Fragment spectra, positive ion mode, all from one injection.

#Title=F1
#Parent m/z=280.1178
67.055[4.2] "C5H7+";
69.086[4.6];
69.090[4.6];
79.055[3.9];
81.070[6.5] "C6H9+ (C8H9NO5 lost)";
91.055[7.1] "C7H7+ (C7H11NO5 lost)";
93.070[4.7] "C7H9+ (C7H9NO5 lost)";
95.086[5.0] "C7H11+ (C7H7NO5 lost)";
104.050[4.1] "C7H6N+ (C7H12O5 lost)";
132.044[100.0] "C8H6NO+ (C6H12O4 lost)";
149.023[8.2] "C8H5O3+ (C6H13NO2 lost)";
150.026[10.7];
164.070[36.6] "C9H10NO2+ (C5H8O3 lost)"
$$$$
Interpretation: C14H18NO5+; most likely C14H17NO5 as [M+H]+. No structure assigned. Estimated probability 0.73. Energy setting: 27.5.

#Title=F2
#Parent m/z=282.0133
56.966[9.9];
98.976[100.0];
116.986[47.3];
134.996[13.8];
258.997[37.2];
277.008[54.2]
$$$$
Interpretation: Likely calcium adduct ion: CaC6H12NO9+. Estimated probability 0.74. Energy setting: 27.5.

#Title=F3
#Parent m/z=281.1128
51.988[13.0];
69.034[14.7] "C4H5O+";
79.055[31.3] "C6H7+";
81.070[27.1] "C6H9+";
86.097[24.8] "C5H12N+ (C8H5NO5 lost)";
91.055[16.9] "C7H7+ (C6H10N2O5 lost)";
93.070[23.7] "C7H9+ (C6H8N2O5 lost)";
95.086[17.8] "C7H11+ (C6H6N2O5 lost)";
105.070[19.7] "C8H9+ (C5H8N2O5 lost)";
117.070[14.3] "C9H9+ (C4H8N2O5 lost)";
119.049[14.0] "C8H7O+ (C5H10N2O4 lost)";
119.085[18.2] "C9H11+ (C4H6N2O5 lost)";
120.081[14.5] "C8H10N+ (C5H7NO5 lost)";
131.049[29.2] "C9H7O+ (C4H10N2O4 lost)";
137.059[29.3] "C8H9O2+ (C5H8N2O3 lost)";
158.060[15.4] "C10H8NO+ (C3H9NO4 lost)";
186.055[27.6] "C11H8NO2+ (C2H9NO3 lost)";
218.081[73.3] "C12H12NO3+ (CH5NO2 lost)";
221.097[17.2];
236.070[36.6];
246.076[100.0] "C13H12NO4+ (H2O + NH3 lost)";
253.121[15.9]
$$$$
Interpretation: Tentative composition C13H17N2O5+. Estimated probability 0.65. Energy setting: 27.5.

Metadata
Study organism: Clematis chinensis
Acquired on: Q Exactive
Data set: Reference metabolome of Clematis chinensis, several tissues, redundant spectra removed
